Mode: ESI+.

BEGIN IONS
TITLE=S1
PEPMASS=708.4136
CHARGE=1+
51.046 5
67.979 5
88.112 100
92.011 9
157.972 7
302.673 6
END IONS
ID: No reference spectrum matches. Formula candidates: C32H63NNaO14+ (69% of fragment height). Low-mass fragments fit 88.112 C5H14N+. Retention time: 15.3 min. Collision energy 30.

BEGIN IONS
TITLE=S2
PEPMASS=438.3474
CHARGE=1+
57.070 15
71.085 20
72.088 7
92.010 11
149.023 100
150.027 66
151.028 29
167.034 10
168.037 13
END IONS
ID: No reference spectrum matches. No confident formula. Low-mass fragments fit 71.085 C5H11+, 57.070 C4H9+. Retention time: 15.3 min. Collision energy 30.

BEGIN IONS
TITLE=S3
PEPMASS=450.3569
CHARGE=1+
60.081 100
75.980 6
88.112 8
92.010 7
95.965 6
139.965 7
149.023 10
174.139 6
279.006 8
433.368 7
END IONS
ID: Assigned ions: 149.023 C8H5O3+, 88.112 C5H14N+, 60.081 C3H10N+. Best ion formula, uncertain: C27H48NO4+. Retention time: 12.8 min. Collision energy 30.

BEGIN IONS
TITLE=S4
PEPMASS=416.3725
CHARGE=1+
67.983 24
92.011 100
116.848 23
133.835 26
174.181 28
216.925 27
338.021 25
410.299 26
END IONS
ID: Best ion formula, uncertain: C24H50NO4+. Some main peaks are unassigned, so the spectrum may be mixed. Retention time: 14.8 min. Collision energy 30.

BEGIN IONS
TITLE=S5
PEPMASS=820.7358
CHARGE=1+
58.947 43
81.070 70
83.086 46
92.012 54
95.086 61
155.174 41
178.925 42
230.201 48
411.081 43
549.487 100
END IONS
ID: Ion C51H98NO6+, likely [M+NH4]+ of C51H94O6; structure open. Likely class: Glycerolipids. This scan alone may not settle the call. Retention time: 13.8 min. Collision energy 30.

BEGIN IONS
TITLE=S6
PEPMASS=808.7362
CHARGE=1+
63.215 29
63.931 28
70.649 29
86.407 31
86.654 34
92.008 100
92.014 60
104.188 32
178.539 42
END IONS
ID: Best ion formula, uncertain: C50H98NO6+. This scan alone may not settle the call. Some main peaks are unassigned, so the spectrum may be mixed. Retention time: 15.6 min. Collision energy 30.

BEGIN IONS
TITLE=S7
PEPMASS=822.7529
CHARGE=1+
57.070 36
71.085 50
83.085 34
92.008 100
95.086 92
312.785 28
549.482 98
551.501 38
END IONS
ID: Fragment formulas: 551.501 C35H67O4+, 95.086 C7H11+, 71.085 C5H11+. The ion is C51H100NO6+. Likely class: Glycerolipids. Retention time: 14.8 min. Collision energy 30.

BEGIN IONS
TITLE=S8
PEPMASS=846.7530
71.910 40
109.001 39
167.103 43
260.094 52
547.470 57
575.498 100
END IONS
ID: The ion is C53H100NO6+. Some main peaks are unassigned, so the spectrum may be mixed. Retention time: 15.3 min. Collision energy 30.

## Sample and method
Organism: Mus musculus
Acquired on: Thermo Q Exactive Orbitrap
Sample metadata: genotype: wild type; time: 96 h; treatment: even-chain fatty acid mix (FA 16:0, FA 16:1(9Z)); strain: 3T3-L1; dose: 100 uM; material: differentiated adipocytes (cultured cells)
Dataset: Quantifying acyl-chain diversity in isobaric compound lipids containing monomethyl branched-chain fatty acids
